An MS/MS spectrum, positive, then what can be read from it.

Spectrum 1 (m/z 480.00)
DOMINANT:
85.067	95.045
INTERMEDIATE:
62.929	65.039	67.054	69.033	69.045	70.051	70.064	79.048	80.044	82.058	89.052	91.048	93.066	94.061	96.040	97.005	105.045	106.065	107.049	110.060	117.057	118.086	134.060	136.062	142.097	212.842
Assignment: Reads as inorganic or metal-containing ion. A better scan would help confirm this. tR 83 s.

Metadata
Species named by the depositors: Water
Study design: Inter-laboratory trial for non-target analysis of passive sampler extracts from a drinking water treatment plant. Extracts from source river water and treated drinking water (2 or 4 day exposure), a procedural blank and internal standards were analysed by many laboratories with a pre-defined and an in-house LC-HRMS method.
Material: river water passive sampler extract
Method: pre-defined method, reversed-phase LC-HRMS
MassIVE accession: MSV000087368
